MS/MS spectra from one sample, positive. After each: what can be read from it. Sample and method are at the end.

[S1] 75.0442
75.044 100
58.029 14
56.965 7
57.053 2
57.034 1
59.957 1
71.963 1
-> Ion C3H7O2+, likely [M+H]+ of C3H6O2; structure open. Retention 2.3 min.

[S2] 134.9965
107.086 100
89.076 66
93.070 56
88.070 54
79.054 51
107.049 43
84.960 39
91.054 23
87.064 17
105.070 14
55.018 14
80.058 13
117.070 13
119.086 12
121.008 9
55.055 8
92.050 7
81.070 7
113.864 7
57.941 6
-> Low-mass fragments fit 55.018 C3H3O+. No confident formula. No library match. Retention 2.3 min.

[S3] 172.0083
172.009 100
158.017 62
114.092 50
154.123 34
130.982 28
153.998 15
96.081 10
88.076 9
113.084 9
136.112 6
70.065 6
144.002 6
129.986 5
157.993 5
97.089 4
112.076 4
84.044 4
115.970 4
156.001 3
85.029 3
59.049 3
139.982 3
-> Losses from the precursor: H2O to 153.998. Low-mass fragments fit 84.044 C4H6NO+. No confident formula. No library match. Retention 2.2 min.

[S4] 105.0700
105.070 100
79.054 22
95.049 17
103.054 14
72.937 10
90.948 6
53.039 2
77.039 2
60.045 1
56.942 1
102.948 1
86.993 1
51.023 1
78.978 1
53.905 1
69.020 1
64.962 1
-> Ion formula probably C8H9+. Retention 2.1 min.

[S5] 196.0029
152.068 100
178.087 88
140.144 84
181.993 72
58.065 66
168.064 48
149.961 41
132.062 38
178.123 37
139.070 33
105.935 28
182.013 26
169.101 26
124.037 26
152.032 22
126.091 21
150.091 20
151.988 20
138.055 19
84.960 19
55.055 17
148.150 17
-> Likely iron adduct ion: FeC4H12O5+. This scan alone may not settle the call. Confidence 0.95. Retention 2.3 min.

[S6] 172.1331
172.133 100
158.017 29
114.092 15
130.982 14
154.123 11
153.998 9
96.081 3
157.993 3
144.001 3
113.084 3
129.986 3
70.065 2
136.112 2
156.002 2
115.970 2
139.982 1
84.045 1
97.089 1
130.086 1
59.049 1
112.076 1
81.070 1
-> Composition C9H18NO2+; not identified further. Retention 2.2 min.

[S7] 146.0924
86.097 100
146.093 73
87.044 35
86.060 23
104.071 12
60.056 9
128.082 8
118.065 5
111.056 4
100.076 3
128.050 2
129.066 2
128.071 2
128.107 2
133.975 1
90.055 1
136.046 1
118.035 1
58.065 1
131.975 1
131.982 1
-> Composition C5H12N3O2+; not identified further. Retention 2.2 min.

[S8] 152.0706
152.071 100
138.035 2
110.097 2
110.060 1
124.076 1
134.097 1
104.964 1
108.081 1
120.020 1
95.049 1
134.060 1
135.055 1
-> Composition C8H10NO2+; not identified further. Retention 2.3 min.

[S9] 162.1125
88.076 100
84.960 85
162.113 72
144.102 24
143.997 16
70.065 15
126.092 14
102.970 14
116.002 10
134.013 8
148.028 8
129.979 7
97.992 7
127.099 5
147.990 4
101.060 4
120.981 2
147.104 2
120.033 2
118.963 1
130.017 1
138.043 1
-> Ion formula probably C7H16NO3+. This ion alone may not settle the call. Confidence 0.82. Retention 2.2 min.
Peaks: m/z 162.113 C7H16NO3+ precursor | m/z 144.102 C7H14NO2+ (H2O lost) | m/z 126.092 C7H12NO+ (2 H2O lost) | m/z 88.076 C4H10NO+ (C3H6O2 lost) | m/z 70.065 C4H8N+ (C3H8O3 lost)

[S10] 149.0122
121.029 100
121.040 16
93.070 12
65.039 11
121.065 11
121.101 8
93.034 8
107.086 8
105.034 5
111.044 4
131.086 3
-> No confident formula. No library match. Retention 2.3 min.

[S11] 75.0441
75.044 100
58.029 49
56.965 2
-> Ion C3H7O2+, likely [M+H]+ of C3H6O2; structure open. Retention 2.2 min.

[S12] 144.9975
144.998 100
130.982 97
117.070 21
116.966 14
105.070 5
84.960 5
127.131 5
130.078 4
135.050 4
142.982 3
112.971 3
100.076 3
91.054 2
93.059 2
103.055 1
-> Reads as inorganic or metal-containing ion. Confidence 0.80. Retention 2.3 min.

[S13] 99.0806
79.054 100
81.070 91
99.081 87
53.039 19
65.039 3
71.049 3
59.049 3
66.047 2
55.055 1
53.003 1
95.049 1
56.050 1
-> Composition C6H11O+; not identified further. Confidence 1.00. Retention 2.2 min.
Peaks: m/z 99.081 C6H11O+ precursor | m/z 81.070 C6H9+ (H2O lost) | m/z 53.039 C4H5+ (C2H6O lost)

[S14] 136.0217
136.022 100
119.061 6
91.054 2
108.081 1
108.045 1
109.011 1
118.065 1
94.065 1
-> Ion formula probably C7H6NS+. Retention 2.4 min.

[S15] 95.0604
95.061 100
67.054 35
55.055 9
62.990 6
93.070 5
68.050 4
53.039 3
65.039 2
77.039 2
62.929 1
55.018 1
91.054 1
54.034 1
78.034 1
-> Ion C5H7N2+, likely [M+H]+ of C5H6N2; structure open. Retention 2.1 min.

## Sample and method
MS platform: Q Exactive HF
Extract: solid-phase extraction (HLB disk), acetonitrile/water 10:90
Method: LC-HRMS Q Exactive HF, positive mode
Setting: river, Luxembourg monitoring
Material: river surface water
Study: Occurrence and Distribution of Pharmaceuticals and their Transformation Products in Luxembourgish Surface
